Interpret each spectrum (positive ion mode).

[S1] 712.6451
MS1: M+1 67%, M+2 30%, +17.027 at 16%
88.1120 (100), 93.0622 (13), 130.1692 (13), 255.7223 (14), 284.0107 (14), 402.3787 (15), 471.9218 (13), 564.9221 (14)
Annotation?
Best ion formula, uncertain: C43H86NO6+. RT 8.5 min. Energy setting: 23.

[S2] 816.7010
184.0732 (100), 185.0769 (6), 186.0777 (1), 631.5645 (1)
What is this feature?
Probably SM 42:1;O2, C47H95N2O6P, as [M+H]+. The selected precursor is its M+1 isotope peak. The spectrum may be mixed. RT 8.5 min. Energy setting: 23.

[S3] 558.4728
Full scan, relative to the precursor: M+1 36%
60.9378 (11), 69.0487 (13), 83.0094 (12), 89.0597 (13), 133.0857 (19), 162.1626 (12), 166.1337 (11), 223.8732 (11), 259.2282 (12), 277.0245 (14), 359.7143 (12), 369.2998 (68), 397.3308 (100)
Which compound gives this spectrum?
Best ion formula, uncertain: C32H64NO6+. RT 8.5 min. Energy setting: 23.
Peak assignments: m/z 397.3308 C24H45O4+ | m/z 369.2998 C22H41O4+

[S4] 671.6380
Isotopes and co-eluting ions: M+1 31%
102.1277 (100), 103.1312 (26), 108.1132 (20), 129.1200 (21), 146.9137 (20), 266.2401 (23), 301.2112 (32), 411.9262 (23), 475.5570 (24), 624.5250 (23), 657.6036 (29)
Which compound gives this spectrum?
Best ion formula, uncertain: C41H84NO5+. The selected precursor is its M+1 isotope peak. RT 8.5 min. Energy setting: 23.

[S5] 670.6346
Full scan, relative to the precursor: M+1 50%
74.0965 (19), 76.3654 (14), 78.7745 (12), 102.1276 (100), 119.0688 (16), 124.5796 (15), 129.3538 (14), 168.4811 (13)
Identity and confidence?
Tentatively the lipid Cer 41:0;O4 (C41H83NO5, [M+H]+). A better scan would help confirm this. RT 8.5 min. Energy setting: 23.
Peak assignments: m/z 102.1276 C6H16N+ | m/z 74.0965 C4H12N+

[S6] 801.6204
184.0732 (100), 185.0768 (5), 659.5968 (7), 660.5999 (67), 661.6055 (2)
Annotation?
Ion formula C45H87NO8P+; adduct and structure open. Likely class: Glycerophospholipids. The selected precursor is its M+1 isotope peak. The spectrum may be mixed. RT 8.4 min. Energy setting: 23.

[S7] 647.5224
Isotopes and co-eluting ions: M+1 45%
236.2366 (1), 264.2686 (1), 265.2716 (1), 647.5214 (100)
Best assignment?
Ion formula C38H72NaO6+; adduct and structure open. This ion alone may not settle the call. RT 8.5 min. Energy setting: 23.

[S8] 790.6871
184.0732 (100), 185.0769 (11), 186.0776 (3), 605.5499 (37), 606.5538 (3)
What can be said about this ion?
Lipid SM 40:0;O2 (C45H93N2O6P, [M+H]+); chains and positions are not fixed. The selected precursor is its M+1 isotope peak. The spectrum may be mixed. RT 8.4 min. Energy setting: 23.

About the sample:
Source: Homo sapiens
Acquired on: Thermo Orbitrap Exploris 240
Material: cultured fibroblast cells
Strain: HFF-hTERT fibroblasts
Time: 24 hours post infection
Treatment: mock infection
This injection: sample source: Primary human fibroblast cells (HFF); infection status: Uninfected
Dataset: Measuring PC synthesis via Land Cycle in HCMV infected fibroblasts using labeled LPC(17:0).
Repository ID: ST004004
